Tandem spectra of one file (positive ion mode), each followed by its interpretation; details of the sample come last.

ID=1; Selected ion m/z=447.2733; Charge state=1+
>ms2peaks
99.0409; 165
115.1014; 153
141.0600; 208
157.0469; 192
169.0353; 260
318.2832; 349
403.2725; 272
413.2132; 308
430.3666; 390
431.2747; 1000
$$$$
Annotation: Best ion formula, uncertain: C24H40NaO6+. Much of the strong signal is not assigned to this ion. RT = 9.4 min

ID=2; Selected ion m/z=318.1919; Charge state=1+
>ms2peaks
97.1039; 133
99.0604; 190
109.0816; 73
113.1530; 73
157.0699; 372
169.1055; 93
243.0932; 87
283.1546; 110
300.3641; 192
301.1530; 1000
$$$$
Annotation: Composition C15H28NO6+; not identified further. This scan alone may not settle the call. RT = 12.1 min

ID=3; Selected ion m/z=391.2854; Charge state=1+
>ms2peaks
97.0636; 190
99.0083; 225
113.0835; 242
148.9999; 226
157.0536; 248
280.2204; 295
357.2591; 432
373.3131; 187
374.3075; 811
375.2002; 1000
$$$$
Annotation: Best ion formula, uncertain: C24H39O4+. Much of the strong signal is not assigned to this ion. RT = 8.3 min

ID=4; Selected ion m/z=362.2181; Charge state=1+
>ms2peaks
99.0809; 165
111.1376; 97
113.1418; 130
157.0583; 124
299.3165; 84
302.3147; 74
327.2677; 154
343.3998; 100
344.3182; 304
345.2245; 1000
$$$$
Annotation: Composition C17H32NO7+; not identified further. This scan alone may not settle the call. RT = 10.3 min

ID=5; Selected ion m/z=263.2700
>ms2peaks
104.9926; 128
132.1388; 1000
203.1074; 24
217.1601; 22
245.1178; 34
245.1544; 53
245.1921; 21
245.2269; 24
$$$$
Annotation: Best ion formula, uncertain: C14H35N2O2+. RT = 11.7 min.
Peak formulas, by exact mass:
m/z 132.1388 C7H18NO+

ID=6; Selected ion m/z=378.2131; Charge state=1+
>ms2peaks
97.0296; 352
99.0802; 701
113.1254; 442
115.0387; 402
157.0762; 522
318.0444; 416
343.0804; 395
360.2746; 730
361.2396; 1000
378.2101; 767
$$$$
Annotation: Low-mass fragments fit 157.0762 C10H9N2+, 115.0387 C5H7O3+. RT = 9.6 min

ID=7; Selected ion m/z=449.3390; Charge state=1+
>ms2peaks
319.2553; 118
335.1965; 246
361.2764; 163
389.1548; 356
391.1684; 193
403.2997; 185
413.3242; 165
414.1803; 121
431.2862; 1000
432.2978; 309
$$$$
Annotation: Best ion formula, uncertain: C26H45N2O4+. This scan alone may not settle the call. RT = 12.1 min

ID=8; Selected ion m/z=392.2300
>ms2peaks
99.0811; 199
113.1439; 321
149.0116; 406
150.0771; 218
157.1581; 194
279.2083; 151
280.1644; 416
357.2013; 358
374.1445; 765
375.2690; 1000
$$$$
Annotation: Best ion formula, uncertain: C18H34NO8+. This scan alone may not settle the call. RT = 10.3 min

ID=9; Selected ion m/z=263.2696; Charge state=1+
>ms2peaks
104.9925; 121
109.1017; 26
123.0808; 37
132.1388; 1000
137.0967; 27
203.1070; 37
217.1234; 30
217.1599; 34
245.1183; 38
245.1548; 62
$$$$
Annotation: Best ion formula, uncertain: C14H35N2O2+. RT = 10.1 min.
Peak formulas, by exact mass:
m/z 132.1388 C7H18NO+

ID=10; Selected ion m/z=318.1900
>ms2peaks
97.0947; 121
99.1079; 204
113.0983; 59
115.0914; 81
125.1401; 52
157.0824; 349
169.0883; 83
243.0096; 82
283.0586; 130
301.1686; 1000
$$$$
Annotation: Composition C15H28NO6+; not identified further. This scan alone may not settle the call. Much of the strong signal is not assigned to this ion. RT = 10.1 min

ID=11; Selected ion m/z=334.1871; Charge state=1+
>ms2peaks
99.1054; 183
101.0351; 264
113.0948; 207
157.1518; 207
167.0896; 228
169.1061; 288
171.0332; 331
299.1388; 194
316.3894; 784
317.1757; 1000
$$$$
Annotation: No annotation. RT = 10.5 min

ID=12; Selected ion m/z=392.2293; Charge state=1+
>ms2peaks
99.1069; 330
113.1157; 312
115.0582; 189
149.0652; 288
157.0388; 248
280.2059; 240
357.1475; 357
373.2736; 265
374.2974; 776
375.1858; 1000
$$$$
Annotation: No annotation. RT = 8.4 min

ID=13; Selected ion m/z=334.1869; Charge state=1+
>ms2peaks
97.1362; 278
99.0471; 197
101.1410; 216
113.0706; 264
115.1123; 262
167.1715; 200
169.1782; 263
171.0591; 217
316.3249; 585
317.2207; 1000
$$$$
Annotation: Low-mass fragments fit 115.1123 C7H15O+, 113.0706 C5H9N2O+. RT = 11.1 min

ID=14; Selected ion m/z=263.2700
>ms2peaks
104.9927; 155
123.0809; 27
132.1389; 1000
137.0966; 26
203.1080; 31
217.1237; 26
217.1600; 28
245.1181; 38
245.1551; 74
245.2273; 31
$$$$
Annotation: Best ion formula, uncertain: C14H35N2O2+. RT = 9.0 min.
Peak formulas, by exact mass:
m/z 132.1389 C7H18NO+

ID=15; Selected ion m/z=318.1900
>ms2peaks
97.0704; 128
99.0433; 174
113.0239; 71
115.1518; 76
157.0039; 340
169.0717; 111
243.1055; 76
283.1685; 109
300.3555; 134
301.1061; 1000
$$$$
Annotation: Composition C15H28NO6+; not identified further. This scan alone may not settle the call. Much of the strong signal is not assigned to this ion. RT = 11.3 min

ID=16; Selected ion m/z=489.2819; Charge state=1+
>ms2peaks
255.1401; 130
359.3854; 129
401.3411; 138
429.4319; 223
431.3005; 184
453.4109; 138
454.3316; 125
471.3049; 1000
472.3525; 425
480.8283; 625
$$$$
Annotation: Best ion formula, uncertain: C26H42NaO7+. This scan alone may not settle the call. Much of the strong signal is not assigned to this ion. RT = 9.7 min

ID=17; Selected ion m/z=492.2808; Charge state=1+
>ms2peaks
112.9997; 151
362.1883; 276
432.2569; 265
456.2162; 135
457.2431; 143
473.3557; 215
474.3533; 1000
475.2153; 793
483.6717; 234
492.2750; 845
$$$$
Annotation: Mass differences fit H2O + NH3 to 457.2431. RT = 11.6 min

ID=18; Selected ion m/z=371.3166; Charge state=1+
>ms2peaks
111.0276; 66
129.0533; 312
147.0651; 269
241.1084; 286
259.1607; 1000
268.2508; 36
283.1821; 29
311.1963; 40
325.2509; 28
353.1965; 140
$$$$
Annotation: Best ion formula, uncertain: C22H43O4+. Much of the strong signal is not assigned to this ion. RT = 11.7 min

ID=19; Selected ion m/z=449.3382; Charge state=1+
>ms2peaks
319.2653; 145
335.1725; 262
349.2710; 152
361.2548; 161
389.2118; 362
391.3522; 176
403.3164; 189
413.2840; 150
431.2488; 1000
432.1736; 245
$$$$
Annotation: Best ion formula, uncertain: C26H45N2O4+. This scan alone may not settle the call. Much of the strong signal is not assigned to this ion. RT = 11.6 min

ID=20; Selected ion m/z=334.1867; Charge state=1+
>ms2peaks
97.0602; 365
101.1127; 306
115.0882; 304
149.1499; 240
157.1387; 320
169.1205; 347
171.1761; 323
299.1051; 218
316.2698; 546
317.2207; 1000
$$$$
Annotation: Best ion formula, uncertain: C15H28NO7+. This scan alone may not settle the call. Much of the strong signal is not assigned to this ion. RT = 11.6 min

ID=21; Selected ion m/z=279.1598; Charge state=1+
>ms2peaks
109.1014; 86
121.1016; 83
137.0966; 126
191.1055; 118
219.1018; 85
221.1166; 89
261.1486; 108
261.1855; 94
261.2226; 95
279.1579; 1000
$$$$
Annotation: Likely formula C16H22O4 ([M+H]+, ion C16H23O4+). RT = 12.2 min.
Possible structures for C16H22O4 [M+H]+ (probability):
Dibutyl phthalate, CCCCOC(=O)c1ccccc1C(=O)OCCCC (10%)
none of these (90%)
Peak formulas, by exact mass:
m/z 279.1579 precursor
m/z 261.1486 C16H21O3+
m/z 221.1166 C13H17O3+
m/z 219.1018 C13H15O3+
m/z 137.0966 C9H13O+
m/z 121.1016 C9H13+
m/z 109.1014 C8H13+

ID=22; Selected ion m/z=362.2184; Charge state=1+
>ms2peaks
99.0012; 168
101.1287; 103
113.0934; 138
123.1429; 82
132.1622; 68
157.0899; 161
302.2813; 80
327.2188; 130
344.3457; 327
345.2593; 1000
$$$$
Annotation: Composition C17H32NO7+; not identified further. This scan alone may not settle the call. RT = 9.6 min

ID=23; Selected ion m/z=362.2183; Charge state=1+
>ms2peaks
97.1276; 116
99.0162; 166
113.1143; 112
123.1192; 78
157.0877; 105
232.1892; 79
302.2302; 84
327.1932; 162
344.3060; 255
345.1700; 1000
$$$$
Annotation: Composition C17H32NO7+; not identified further. This scan alone may not settle the call. Much of the strong signal is not assigned to this ion. RT = 8.2 min

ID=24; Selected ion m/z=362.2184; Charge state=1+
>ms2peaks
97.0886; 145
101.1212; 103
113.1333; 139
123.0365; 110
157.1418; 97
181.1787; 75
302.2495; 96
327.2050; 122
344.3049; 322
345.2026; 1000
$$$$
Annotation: Composition C17H32NO7+; not identified further. This scan alone may not settle the call. RT = 11.4 min

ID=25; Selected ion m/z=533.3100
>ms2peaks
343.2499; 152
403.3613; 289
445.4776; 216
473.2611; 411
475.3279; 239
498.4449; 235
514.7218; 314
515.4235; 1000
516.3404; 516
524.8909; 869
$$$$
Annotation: Best ion formula, uncertain: C30H45O8+. This scan alone may not settle the call. Much of the strong signal is not assigned to this ion. RT = 9.1 min

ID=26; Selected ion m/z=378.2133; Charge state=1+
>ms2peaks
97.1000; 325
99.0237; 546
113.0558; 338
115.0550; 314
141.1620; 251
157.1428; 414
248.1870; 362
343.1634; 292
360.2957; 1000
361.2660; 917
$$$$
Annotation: Low-mass fragments fit 115.0550 C9H7+. RT = 11.4 min

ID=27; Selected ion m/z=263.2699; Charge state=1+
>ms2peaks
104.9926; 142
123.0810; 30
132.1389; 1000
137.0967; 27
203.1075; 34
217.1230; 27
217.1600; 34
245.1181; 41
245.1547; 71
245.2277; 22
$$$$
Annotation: Best ion formula, uncertain: C14H35N2O2+. RT = 10.8 min.
Peak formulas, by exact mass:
m/z 132.1389 C7H18NO+

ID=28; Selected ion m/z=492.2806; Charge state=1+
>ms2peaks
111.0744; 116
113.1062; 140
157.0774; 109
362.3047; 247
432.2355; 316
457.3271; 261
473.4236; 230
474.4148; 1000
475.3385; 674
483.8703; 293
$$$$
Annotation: Best ion formula, uncertain: C23H42NO10+. This scan alone may not settle the call. RT = 10.2 min

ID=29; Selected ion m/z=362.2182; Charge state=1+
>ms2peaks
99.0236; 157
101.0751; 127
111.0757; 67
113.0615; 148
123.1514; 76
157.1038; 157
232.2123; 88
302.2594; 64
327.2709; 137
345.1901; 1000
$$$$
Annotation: Likely formula C17H28O7 ([M+NH4]+, ion C17H32NO7+). This scan alone may not settle the call. RT = 12.1 min.
Peak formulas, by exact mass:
m/z 345.1901 C17H29O7+

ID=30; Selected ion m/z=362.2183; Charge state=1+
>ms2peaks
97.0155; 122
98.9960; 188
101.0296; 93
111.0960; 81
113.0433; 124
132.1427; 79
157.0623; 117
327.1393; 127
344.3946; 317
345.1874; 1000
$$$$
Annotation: Composition C17H32NO7+; not identified further. This scan alone may not settle the call. RT = 8.7 min

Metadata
MS platform: LTQ Velos ETD
Study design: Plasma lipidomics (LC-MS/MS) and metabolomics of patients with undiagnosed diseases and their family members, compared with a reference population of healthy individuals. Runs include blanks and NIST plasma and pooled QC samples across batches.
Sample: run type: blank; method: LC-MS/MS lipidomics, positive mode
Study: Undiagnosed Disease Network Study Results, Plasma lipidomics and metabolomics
